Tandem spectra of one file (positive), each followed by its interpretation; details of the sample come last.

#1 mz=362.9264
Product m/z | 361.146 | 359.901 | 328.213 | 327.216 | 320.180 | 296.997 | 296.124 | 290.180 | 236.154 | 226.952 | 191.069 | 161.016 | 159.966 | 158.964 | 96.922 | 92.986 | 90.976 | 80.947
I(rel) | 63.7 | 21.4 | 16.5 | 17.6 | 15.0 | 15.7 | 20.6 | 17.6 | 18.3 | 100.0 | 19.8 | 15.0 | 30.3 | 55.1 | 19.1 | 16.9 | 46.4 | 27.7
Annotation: Reads as inorganic or metal-containing ion. A better scan would help confirm this. RT 586 s.

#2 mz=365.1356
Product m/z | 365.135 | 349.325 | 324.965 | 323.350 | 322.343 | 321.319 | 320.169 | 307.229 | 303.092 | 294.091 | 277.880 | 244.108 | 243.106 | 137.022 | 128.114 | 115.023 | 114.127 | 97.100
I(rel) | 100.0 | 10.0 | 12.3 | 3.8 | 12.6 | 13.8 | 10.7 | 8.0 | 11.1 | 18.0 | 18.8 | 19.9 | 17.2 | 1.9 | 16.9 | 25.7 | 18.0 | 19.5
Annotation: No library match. No formula scored well. Low-mass fragments fit 114.127 C7H16N+, 97.100 C7H13+. RT 440 s.

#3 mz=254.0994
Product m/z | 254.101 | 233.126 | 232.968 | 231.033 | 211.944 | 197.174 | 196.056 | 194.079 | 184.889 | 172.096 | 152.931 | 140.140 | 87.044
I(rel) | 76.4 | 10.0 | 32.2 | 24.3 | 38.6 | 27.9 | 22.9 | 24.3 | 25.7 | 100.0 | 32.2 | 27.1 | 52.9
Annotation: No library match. No formula scored well. Precursor loses C2H4O2 to 194.079. Low-mass fragments fit 87.044 C4H7O2+. RT 570 s.

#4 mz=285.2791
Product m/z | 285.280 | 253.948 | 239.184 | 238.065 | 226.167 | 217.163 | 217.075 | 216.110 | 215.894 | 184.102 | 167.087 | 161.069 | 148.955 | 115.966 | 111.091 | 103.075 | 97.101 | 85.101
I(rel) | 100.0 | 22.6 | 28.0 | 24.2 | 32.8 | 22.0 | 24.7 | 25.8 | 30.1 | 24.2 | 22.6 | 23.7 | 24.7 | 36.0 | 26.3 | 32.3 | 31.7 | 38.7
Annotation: Best ion formula, uncertain: C18H37O2+. Much of the strong signal is not assigned to this ion. RT 507 s.

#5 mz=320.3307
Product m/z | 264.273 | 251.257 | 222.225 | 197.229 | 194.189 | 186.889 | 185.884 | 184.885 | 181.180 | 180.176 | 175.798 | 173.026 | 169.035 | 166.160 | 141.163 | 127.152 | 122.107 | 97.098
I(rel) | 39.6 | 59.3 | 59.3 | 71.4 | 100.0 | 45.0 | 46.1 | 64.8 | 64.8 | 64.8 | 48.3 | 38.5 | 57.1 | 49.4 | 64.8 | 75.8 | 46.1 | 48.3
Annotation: Best ion formula, uncertain: C22H42N+. A better scan would help confirm this. Much of the strong signal is not assigned to this ion. RT 519 s.

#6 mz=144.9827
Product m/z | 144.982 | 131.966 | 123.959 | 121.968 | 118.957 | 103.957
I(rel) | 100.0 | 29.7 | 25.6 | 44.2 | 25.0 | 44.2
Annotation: Likely iron adduct ion: FeC3H7NO2+. A better scan would help confirm this. RT 467 s.

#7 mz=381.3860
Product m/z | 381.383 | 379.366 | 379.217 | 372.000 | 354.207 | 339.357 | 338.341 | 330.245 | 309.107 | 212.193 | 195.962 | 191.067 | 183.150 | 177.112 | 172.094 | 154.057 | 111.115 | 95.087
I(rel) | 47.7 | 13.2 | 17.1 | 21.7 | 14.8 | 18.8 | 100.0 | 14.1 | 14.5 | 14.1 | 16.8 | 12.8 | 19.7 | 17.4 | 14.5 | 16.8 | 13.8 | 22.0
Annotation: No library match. Ranked ion formulas (unconfirmed): C24H49N2O+, score 0.09. RT 492 s.

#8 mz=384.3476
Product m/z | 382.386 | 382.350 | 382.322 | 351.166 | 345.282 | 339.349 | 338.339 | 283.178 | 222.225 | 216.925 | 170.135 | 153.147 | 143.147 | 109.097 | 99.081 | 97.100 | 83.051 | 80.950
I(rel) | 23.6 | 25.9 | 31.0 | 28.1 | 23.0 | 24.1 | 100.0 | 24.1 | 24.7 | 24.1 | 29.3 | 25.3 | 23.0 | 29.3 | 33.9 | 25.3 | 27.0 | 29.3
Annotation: Best ion formula, uncertain: C23H46NO3+. Much of the strong signal is not assigned to this ion. RT 556 s.

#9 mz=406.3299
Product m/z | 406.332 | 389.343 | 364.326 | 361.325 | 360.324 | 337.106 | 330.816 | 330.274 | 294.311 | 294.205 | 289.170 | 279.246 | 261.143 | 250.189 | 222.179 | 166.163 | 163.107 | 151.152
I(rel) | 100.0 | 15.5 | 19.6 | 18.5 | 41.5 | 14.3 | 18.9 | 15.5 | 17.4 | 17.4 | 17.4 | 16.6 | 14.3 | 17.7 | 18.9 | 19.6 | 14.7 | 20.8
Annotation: Best ion formula, uncertain: C25H44NO3+. A better scan would help confirm this. RT 510 s.

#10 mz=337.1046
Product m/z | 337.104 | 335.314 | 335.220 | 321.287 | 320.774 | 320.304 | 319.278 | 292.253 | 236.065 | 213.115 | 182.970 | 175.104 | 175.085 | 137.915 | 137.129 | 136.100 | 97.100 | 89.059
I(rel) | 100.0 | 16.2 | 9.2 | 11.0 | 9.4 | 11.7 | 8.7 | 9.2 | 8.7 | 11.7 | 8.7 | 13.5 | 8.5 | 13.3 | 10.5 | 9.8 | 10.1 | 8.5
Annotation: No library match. No formula scored well. Low-mass fragments fit 97.100 C7H13+, 89.059 C4H9O2+. Commonly read as 89.059 (polyethylene glycol unit), though other structures fit. RT 431 s.

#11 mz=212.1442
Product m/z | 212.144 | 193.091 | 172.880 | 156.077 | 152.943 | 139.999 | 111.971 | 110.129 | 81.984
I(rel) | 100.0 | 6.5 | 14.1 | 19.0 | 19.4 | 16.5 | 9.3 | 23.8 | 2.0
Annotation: Best ion formula, uncertain: C15H18N+. A better scan would help confirm this. RT 441 s.

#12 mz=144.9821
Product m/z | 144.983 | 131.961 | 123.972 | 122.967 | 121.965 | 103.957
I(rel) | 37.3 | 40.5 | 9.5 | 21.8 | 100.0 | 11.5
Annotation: Reads as inorganic or metal-containing ion. RT 486 s.

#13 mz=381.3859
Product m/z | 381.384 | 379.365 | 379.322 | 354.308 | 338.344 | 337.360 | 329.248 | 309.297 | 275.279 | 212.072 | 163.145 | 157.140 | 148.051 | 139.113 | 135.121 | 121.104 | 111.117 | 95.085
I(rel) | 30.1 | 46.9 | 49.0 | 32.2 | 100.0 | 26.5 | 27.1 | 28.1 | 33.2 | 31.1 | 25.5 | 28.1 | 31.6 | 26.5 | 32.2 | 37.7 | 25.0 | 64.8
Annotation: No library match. No formula scored well. Low-mass fragments fit 139.113 C9H15O+, 111.117 C8H15+. RT 506 s.

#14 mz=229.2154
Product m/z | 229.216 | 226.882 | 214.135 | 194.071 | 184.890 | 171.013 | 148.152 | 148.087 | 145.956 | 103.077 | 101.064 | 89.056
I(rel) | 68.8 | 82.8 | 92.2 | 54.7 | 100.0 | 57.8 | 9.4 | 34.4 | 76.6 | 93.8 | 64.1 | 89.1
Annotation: Ion formula C14H29O2+; adduct and structure open. A better scan would help confirm this. Much of the strong signal is not assigned to this ion. RT 435 s.

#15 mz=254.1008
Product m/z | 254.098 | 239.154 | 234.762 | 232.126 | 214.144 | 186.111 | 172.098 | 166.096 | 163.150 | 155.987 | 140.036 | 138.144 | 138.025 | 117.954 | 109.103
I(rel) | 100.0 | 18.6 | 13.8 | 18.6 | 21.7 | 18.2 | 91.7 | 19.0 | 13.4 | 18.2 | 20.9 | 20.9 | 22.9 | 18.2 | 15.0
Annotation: Ion formula C10H17NNaO5+; adduct and structure open. A better scan would help confirm this. RT 461 s.

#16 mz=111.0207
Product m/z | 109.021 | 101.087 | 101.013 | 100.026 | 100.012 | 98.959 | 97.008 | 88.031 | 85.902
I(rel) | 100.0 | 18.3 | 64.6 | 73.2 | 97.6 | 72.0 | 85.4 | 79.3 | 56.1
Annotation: Best ion formula, uncertain: C2H8O3P+. Much of the strong signal is not assigned to this ion. RT 476 s.

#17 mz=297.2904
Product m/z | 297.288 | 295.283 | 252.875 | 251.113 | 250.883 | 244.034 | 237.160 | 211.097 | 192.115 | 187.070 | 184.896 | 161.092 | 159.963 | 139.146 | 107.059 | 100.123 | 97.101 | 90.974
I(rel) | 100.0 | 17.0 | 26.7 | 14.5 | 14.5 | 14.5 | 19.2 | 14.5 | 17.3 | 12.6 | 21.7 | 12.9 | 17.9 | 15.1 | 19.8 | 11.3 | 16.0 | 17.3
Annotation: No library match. No formula scored well. Low-mass fragments fit 97.101 C7H13+. RT 594 s.

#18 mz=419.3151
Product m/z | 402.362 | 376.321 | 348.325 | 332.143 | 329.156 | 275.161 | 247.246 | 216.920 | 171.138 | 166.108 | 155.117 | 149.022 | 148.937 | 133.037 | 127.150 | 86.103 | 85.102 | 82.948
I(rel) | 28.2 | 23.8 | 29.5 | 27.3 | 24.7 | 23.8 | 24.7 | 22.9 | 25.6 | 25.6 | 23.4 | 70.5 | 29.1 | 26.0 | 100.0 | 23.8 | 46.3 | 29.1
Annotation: Best ion formula, uncertain: C26H43O4+. Much of the strong signal is not assigned to this ion. RT 537 s.

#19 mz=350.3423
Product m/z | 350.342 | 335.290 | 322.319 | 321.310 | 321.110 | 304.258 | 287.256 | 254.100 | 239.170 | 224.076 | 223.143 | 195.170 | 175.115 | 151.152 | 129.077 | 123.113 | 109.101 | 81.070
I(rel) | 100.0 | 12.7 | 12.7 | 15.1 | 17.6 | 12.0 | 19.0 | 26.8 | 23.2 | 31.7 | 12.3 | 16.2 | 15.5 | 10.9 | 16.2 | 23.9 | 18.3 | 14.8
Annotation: Best ion formula, uncertain: C23H44NO+. This ion alone may not settle the call. Much of the strong signal is not assigned to this ion. RT 425 s.

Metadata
Organism: Pan troglodytes
Mass spectrometer: maXis
Study design: Skin swabs from Hadza people and from chimpanzees, plus environmental items such as repellents, were profiled by untargeted LC-MS/MS. The design compares skin of different body sites and species against control blanks.
Preparation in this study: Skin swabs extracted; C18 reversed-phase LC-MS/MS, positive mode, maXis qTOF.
Material: skin swab
Method: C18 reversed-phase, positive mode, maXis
Data set: Skin of the Hadza - C18-LC-MS/MS Positive Polarity
